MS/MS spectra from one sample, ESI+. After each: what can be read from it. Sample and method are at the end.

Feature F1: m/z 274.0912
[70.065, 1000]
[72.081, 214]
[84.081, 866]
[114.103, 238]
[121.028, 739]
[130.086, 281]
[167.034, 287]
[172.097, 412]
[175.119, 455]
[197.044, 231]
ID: [M+H-2H2O]+ of C11H19NO9; a weak lead is N-acetylneuraminate, CC(=O)NC1C(O)CC(O)(C(=O)O)OC1C(O)C(O)CO or something close to it. Eluted at 0.3 min.
Chance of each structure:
  47% N-acetylneuraminate, CC(=O)NC1C(O)CC(O)(C(=O)O)OC1C(O)C(O)CO as [M+H-2H2O]+
  21% 5-N-Acetyl-2-deoxy-2,3-didehydro-neuraminic acid, CC(=O)NC1C(O)C=C(C(=O)O)OC1C(O)C(O)CO as [M+H-H2O]+
  4% N-acetyl-2,7-anhydro-alpha-neuraminic acid, CC(=O)NC1C(O)CC2(C(=O)O)OC(C(O)CO)C1O2 as [M+H-H2O]+
  4% Aceneuramic acid, CC(=O)NC(C(O)CC(=O)C(=O)O)C(O)C(O)C(O)CO as [M+H-2H2O]+
  3% CC(=O)NC1C2CC(O)(OC1C(O)C(O)CO)C(=O)O2 as [M+H-H2O]+
  21% not listed
Peaks:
  70.065 C4H8N+
  72.081 C4H10N+
  84.081 C5H10N+ loss of C6H6O7
  121.028 C7H5O2+ loss of C4H11NO5
  130.086 C6H12NO2+ loss of C5H4O5
  167.034 C8H7O4+ loss of C3H9NO3
  172.097 C8H14NO3+ loss of C3H2O4
  197.044 C9H9O5+ loss of C2H7NO2

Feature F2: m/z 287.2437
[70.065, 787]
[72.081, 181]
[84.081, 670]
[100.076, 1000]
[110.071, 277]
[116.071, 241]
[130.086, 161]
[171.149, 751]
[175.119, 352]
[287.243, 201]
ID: Tentatively N1,N12-Diacetylspermine, CC(=O)NCCCNCCCCNCCCNC(C)=O (C14H30N4O2, [M+H]+). Eluted at 0.3 min.
Chance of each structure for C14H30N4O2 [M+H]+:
  55% N1,N12-Diacetylspermine, CC(=O)NCCCNCCCCNCCCNC(C)=O
  45% not listed
Peaks:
  70.065 C4H8N+
  72.081 C4H10N+
  84.081 C5H10N+
  100.076 C5H10NO+ loss of C9H21N3O
  110.071 C5H8N3+ loss of C9H23NO2
  116.071 C5H10NO2+ loss of C9H21N3
  130.086 C6H12NO2+ loss of C8H19N3
  171.149 C9H19N2O+ loss of C5H12N2O
  175.119 C6H15N4O2+ loss of C8H16
  287.243 C14H31N4O2+ precursor

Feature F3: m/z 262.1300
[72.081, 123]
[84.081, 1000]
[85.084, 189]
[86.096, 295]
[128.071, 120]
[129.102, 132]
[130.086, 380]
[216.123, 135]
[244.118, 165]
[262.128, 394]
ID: Ion formula probably C11H20NO6+. Eluted at 0.3 min.
Peaks:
  72.081 C4H10N+ loss of C7H10O6
  84.081 C5H10N+ loss of C6H10O6
  86.096 C5H12N+ loss of C6H8O6
  128.071 C6H10NO2+ loss of C5H10O4
  130.086 C6H12NO2+ loss of C5H8O4
  216.123 C10H18NO4+ loss of CH2O2
  244.118 C11H18NO5+ loss of H2O
  262.128 C11H20NO6+ precursor

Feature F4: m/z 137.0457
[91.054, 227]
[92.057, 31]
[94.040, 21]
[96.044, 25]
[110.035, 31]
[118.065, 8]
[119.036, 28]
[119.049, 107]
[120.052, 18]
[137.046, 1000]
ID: The ion is C5H5N4O+. Eluted at 0.3 min.

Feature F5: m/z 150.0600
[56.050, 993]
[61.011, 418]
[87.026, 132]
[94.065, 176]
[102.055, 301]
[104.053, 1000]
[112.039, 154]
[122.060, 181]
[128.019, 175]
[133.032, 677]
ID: Fragments with one fitting formula: 102.055 C4H8NO2+, 56.050 C3H6N+. Eluted at 0.3 min.

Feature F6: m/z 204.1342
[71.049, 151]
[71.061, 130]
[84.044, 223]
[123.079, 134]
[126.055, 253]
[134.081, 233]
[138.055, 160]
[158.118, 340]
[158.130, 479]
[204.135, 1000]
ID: Likely formula C8H17N3O3 ([M+H]+, ion C8H18N3O3+). Eluted at 0.4 min.
Chance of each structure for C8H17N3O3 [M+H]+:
  15% CN=C(NC)NCCCC(O)C(=O)O (in silico)
  85% not listed
Peaks:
  71.049 C4H7O+ loss of C4H11N3O2
  71.061 C3H7N2+ loss of C5H11NO3
  84.044 C4H6NO+ loss of C4H12N2O2
  123.079 C6H9N3+•
  126.055 C6H8NO2+ loss of C2H10N2O
  134.081 C5H12NO3+ loss of C3H6N2
  158.130 C7H16N3O+ loss of CH2O2
  204.135 C8H18N3O3+ precursor

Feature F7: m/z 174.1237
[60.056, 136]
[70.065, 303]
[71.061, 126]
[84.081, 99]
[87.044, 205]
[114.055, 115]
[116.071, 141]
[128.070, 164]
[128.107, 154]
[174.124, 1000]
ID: Likely formula C7H15N3O2 ([M+H]+, ion C7H16N3O2+). Likely class: Carboxylic acids and derivatives. Eluted at 0.4 min.
Chance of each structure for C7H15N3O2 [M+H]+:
  21% CN=C(NC)NCCCC(=O)O (in silico)
  79% not listed
Peaks:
  70.065 C4H8N+ loss of C3H8N2O2
  71.061 C3H7N2+ loss of C4H9NO2
  84.081 C5H10N+ loss of C2H6N2O2
  87.044 C4H7O2+ loss of C3H9N3
  114.055 C5H8NO2+ loss of C2H8N2
  116.071 C5H10NO2+ loss of C2H6N2
  128.070 C6H10NO2+ loss of CH6N2
  174.124 C7H16N3O2+ precursor

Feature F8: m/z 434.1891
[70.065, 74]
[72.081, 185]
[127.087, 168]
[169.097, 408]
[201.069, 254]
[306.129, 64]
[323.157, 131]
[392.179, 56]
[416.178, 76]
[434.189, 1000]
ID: Likely formula C17H31N5O4S2 ([M+H]+, ion C17H32N5O4S2+). Likely class: Carboxylic acids and derivatives. Eluted at 0.4 min.
Peaks:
  70.065 C4H8N+
  72.081 C4H10N+
  127.087 C6H11N2O+
  169.097 C8H13N2O2+
  306.129 C12H24N3O2S2+ loss of C5H8N2O2
  323.157 C12H27N4O2S2+ loss of C5H5NO2
  392.179 C15H30N5O3S2+ loss of C2H2O
  416.178 C17H30N5O3S2+ loss of H2O
  434.189 C17H32N5O4S2+ precursor

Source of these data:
Organism: Mus musculus
Acquired on: Q Exactive
Sample metadata: time: post stress; method: C18 reverse phase, positive mode, Q Exactive; extract: methanol-water (1:1); sleep: ad libitum; latitude and longitude as deposited: 42.06 N, 87.67 W; treatment: MV; material: stool; strain: C57BL/6N
Title: ONR Primary - Stool
